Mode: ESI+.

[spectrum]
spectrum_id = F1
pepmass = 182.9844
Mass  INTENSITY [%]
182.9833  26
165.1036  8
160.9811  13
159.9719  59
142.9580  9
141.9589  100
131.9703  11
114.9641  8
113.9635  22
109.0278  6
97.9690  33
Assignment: Likely inorganic or metal-containing ion. Confidence 0.80. RT = 1.9 min

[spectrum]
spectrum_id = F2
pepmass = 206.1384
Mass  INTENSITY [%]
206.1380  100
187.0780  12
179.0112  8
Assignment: Tentative composition C9H20NO4+. This scan alone may not settle the call. RT = 1.9 min

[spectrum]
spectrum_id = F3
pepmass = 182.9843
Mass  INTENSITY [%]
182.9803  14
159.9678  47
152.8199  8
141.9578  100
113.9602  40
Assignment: Likely inorganic or metal-containing ion. Confidence 0.80. RT = 1.9 min

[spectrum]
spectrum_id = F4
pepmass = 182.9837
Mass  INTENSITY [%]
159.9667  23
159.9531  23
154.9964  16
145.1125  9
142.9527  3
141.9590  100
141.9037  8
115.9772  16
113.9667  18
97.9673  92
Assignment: Likely inorganic or metal-containing ion. Confidence 0.80. RT = 2.0 min

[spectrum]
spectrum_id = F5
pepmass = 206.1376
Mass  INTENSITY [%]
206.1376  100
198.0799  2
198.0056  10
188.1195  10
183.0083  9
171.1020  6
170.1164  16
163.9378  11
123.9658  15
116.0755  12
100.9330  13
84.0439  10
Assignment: Composition C9H20NO4+; not identified further. This scan alone may not settle the call. RT = 2.0 min

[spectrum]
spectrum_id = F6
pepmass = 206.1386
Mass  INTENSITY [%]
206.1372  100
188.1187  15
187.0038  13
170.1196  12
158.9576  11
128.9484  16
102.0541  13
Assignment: Tentative composition C9H20NO4+. RT = 2.0 min

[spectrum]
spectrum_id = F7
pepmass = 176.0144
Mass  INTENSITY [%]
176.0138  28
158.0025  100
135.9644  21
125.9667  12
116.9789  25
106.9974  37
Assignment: Reads as iron adduct ion (FeC5H12O3+). This scan alone may not settle the call. Confidence 0.66. RT = 2.1 min

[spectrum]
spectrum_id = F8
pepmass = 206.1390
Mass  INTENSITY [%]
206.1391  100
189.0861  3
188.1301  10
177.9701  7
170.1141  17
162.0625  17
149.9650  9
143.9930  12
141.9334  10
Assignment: Tentative composition C9H20NO4+. RT = 2.3 min

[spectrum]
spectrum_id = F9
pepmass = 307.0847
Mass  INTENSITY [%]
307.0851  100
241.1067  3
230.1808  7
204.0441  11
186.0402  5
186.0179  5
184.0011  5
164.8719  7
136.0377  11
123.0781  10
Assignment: Likely formula C13H14N4O3S ([M+H]+, ion C13H15N4O3S+). Likely class: Benzene and substituted derivatives. This scan alone may not settle the call. Confidence 0.91. RT = 2.5 min.
Ranked candidates for C13H14N4O3S [M+H]+: Cc1cc(C)nc(NS(=O)(=O)c2ccc(NC=O)cc2)n1, p=40%; formylsulfamethin, Cc1cc(NS(=O)(=O)c2ccc(NC=O)cc2)nc(C)n1, p=6%; C=Nc1ccc(S(=O)(=O)Nc2nc(C)cc(C)n2)cc1O (in silico), p=3%; something else, p=51%
Annotated peaks: 123.0781 C6H9N3+•; 136.0377 C5H4N4O+•; 204.0441 C6H10N3O3S+ loss of C7H5N; 241.1067 C13H13N4O+ loss of H2O2S; 307.0851 C13H15N4O3S+ (precursor)

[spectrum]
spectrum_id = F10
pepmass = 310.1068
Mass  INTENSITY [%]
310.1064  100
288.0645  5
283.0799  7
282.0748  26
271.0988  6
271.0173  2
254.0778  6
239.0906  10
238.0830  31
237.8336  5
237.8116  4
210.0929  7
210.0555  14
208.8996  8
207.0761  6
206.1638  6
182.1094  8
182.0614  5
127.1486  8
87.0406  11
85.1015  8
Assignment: Losses from the precursor: C2H4 to 282.0748. Fragments with one fitting formula: 127.1486 C9H19+, 85.1015 C6H13+. RT = 2.5 min

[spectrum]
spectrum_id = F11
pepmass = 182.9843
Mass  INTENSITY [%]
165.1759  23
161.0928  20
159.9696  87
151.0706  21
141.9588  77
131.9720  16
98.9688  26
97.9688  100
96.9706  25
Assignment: Likely inorganic or metal-containing ion. Confidence 0.80. RT = 2.5 min

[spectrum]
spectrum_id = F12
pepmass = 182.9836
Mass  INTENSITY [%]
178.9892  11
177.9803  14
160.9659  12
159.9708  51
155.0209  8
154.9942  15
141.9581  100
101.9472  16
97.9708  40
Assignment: Likely inorganic or metal-containing ion. Confidence 0.80. RT = 2.6 min

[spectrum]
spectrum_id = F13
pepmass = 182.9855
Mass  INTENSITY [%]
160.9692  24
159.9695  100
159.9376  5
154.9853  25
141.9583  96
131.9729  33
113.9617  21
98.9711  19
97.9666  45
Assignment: Likely inorganic or metal-containing ion. Confidence 0.80. RT = 2.6 min

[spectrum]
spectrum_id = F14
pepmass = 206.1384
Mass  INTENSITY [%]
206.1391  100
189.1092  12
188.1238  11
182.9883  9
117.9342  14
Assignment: Tentative composition C9H20NO4+. RT = 2.6 min

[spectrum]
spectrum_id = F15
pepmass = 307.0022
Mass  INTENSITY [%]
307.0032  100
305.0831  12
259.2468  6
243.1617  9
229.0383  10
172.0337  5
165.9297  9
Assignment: Composition C10H9ClN4NaO2S+; not identified further. This ion alone may not settle the call. RT = 2.7 min

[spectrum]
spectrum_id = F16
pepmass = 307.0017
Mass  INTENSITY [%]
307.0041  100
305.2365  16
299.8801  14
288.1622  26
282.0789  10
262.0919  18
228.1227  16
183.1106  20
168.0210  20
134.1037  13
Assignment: Composition C10H9ClN4NaO2S+; not identified further. This ion alone may not settle the call. Much of the strong signal is not assigned to this ion. RT = 2.8 min

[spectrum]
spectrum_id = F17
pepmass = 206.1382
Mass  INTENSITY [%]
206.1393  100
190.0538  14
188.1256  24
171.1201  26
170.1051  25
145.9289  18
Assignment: Tentative composition C9H20NO4+. RT = 2.9 min

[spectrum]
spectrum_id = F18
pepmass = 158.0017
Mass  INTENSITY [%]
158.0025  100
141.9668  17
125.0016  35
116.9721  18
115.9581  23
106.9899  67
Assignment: Reads as calcium adduct ion (CaC6H7ONa+). Confidence 0.69. RT = 2.9 min

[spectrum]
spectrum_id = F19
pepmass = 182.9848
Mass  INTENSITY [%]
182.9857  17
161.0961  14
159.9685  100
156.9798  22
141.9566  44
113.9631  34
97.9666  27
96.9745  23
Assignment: Likely inorganic or metal-containing ion. Confidence 0.80. RT = 2.9 min

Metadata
Instrument: maXis
Run details: run type: pooled QC; method: C18 reverse phase, ESI positive, maXis
Dataset: Children Saliva
